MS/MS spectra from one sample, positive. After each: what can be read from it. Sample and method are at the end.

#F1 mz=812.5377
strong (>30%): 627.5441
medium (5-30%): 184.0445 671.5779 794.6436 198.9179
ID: Ion C44H79NO10P+, likely [M+H]+ of C44H78NO10P; structure open. Likely class: Glycerophospholipids. A better scan would help confirm this. RT = 38.5 min.
Peak assignments: 184.0445 C4H10NO7+ | 627.5441 C38H76O4P+ loss of C6H3NO6

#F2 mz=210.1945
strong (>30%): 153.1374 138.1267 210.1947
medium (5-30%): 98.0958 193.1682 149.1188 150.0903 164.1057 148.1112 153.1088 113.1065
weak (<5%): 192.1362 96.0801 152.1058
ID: Ion C12H24N3+, likely [M+H]+ of C12H23N3; structure open. RT = 32.1 min.
Peak assignments: 96.0801 C6H10N+ loss of C6H14N2 | 98.0958 C6H12N+ loss of C6H12N2 | 113.1065 C6H13N2+ loss of C6H11N | 138.1267 C9H16N+ loss of C3H8N2 | 149.1188 C10H15N+• | 153.1374 C9H17N2+ loss of C3H7N | 193.1682 C12H21N2+ loss of NH3 | 210.1947 C12H24N3+ precursor

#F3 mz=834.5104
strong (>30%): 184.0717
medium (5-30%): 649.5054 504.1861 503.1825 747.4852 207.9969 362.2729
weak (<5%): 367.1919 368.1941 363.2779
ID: A weak lead: PS 40:8, C46H74NO10P, [M+H]+. What was isolated is the M+2 isotope of that ion. RT = 38.4 min

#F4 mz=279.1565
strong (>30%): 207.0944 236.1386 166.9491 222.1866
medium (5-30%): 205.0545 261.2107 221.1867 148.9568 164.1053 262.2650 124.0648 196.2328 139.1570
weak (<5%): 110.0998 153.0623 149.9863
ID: Ion formula probably C16H23O4+. Some main peaks are unassigned, so the spectrum may be mixed. RT = 31.5 min

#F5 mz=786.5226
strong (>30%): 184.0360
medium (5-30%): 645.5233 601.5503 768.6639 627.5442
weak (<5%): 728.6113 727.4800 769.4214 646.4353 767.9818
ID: Ion formula probably C42H77NO10P+. This ion alone may not settle the call. RT = 35.4 min.
Peak assignments: 184.0360 C4H11NO5P+ | 601.5503 C40H73O3+ loss of C2H4NO7P

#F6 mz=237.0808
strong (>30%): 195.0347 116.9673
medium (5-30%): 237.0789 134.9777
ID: Probably not a sample metabolite as such: calcium adduct ion, CaC8H21O3S+. RT = 36.7 min

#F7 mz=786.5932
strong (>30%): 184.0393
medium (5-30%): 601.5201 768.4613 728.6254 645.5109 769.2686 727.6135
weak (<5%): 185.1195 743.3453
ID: Ion formula probably C44H85NO8P+. RT = 29.6 min

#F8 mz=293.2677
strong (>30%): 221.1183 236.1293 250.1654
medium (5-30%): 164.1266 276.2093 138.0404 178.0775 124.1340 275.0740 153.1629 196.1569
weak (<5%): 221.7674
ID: Composition C17H33N4+; not identified further. A better scan would help confirm this. Some main peaks are unassigned, so the spectrum may be mixed. RT = 35.4 min

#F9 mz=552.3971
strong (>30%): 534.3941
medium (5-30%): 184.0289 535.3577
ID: Ion formula probably C28H59NO7P+. RT = 30.7 min

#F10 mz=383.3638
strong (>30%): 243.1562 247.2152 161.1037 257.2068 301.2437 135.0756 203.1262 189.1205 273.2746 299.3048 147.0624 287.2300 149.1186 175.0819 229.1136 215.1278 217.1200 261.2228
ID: Composition C28H47+; not identified further. A better scan would help confirm this. Some main peaks are unassigned, so the spectrum may be mixed. RT = 36.0 min

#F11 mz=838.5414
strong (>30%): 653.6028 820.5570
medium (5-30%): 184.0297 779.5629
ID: Ion formula probably C46H79NO10P+. What was isolated is the M+2 isotope of that ion. RT = 34.0 min

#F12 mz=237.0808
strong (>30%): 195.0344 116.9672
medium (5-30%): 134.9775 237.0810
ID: Probably not a sample metabolite as such: calcium adduct ion, CaC8H21O3S+. RT = 31.4 min

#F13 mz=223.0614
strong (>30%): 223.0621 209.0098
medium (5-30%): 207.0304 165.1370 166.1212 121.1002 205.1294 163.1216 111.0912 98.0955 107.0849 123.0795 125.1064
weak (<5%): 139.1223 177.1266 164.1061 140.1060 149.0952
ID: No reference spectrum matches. No confident formula. By mass alone: 111.0912 C6H11N2+, 107.0849 C8H11+. RT = 33.5 min

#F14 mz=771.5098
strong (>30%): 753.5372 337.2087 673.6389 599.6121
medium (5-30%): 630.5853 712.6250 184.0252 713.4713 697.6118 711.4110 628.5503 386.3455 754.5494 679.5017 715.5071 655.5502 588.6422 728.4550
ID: Composition C42H76O10P+; not identified further. A better scan would help confirm this. Some main peaks are unassigned, so the spectrum may be mixed. RT = 35.3 min

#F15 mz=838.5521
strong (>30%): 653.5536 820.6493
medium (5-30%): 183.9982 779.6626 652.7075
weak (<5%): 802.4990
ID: Probably PS 40:5, C46H80NO10P, as [M+H]+. RT = 29.6 min.
Peak assignments: 183.9982 C7H4O6+•

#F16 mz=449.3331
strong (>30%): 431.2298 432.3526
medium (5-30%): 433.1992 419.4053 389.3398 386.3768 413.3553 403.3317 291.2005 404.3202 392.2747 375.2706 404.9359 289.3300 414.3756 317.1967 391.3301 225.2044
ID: Ion formula probably C26H45N2O4+. Some main peaks are unassigned, so the spectrum may be mixed. RT = 31.3 min

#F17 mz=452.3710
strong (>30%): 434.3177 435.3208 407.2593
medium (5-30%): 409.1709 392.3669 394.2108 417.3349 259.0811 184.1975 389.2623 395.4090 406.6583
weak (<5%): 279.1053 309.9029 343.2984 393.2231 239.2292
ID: Ion formula probably C27H50NO4+. A better scan would help confirm this. Some main peaks are unassigned, so the spectrum may be mixed. RT = 29.1 min

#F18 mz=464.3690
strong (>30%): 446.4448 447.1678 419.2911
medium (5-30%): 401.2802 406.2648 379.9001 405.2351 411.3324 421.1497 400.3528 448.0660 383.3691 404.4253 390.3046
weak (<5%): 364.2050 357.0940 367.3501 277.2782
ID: Ion formula probably C28H50NO4+. Some main peaks are unassigned, so the spectrum may be mixed. RT = 31.5 min

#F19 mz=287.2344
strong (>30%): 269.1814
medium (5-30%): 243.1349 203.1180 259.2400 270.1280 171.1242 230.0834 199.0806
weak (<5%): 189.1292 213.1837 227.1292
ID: Composition C20H31O+; not identified further. A better scan would help confirm this. Some main peaks are unassigned, so the spectrum may be mixed. RT = 31.3 min

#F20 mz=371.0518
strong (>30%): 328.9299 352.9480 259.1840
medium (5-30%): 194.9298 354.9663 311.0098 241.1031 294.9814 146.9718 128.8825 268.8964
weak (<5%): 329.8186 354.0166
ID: Reads as metal adduct ion. A better scan would help confirm this. RT = 29.3 min

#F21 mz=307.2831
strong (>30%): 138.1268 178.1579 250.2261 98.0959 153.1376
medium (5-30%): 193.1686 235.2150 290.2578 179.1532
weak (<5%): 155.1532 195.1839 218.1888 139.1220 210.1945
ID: Tentatively CCC1CC(=NN=C2CC(C)(C)NC(C)(C)C2)CC(C)(C)N1 or a related isomer (C18H34N4, [M+H]+). RT = 34.9 min.
Peak assignments: 98.0959 C6H12N+ | 138.1268 C9H16N+ loss of C9H19N3 | 139.1220 C8H15N2+ loss of C10H20N2 | 153.1376 C9H17N2+ loss of C9H18N2 | 155.1532 C9H19N2+ loss of C9H16N2 | 178.1579 C12H20N+ loss of C6H15N3 | 179.1532 C11H19N2+ loss of C7H16N2 | 193.1686 C12H21N2+ loss of C6H14N2 | 195.1839 C12H23N2+ loss of C6H12N2 | 210.1945 C12H24N3+ loss of C6H11N | 218.1888 C15H24N+ loss of C3H11N3 | 235.2150 C15H27N2+ loss of C3H8N2 | 250.2261 C15H28N3+ loss of C3H7N | 290.2578 C18H32N3+ loss of NH3
Candidates for C18H34N4 [M+H]+, with the chance of each: CC1(C)CC(=NN=C2CC(C)(C)NC(C)(C)C2)CC(C)(C)N1: 0.22 | CCC1CC(=NN=C2CC(C)(C)NC(C)(C)C2)CC(C)(C)N1: 0.09 | other: 0.69

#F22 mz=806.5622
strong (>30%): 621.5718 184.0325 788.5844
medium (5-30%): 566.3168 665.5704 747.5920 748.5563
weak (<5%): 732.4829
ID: Ion formula probably C46H81NO8P+. RT = 38.1 min

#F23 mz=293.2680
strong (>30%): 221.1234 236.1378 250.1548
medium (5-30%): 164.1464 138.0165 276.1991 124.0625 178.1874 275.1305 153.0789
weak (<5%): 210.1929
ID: Composition C17H33N4+; not identified further. A better scan would help confirm this. Some main peaks are unassigned, so the spectrum may be mixed. RT = 31.2 min

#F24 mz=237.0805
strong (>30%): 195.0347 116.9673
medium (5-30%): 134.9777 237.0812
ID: Probably not a sample metabolite as such: calcium adduct ion, CaC8H21O3S+. RT = 34.6 min

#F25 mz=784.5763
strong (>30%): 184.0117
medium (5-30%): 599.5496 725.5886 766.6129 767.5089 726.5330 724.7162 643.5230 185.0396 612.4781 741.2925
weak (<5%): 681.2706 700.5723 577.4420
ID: A weak lead: PC 34:0, C42H84NO8P, [M+Na]+. RT = 28.8 min.
Peak assignments: 184.0117 C5H8NNaO3P+ | 599.5496 C37H76O3P+ loss of C5H8NNaO5 | 726.5330 C39H78NNaO7P+ loss of C3H6O

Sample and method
Sample origin: Mus musculus
Method: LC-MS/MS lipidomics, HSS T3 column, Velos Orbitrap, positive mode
Strain: C57BL/6J
Material: lung
Study: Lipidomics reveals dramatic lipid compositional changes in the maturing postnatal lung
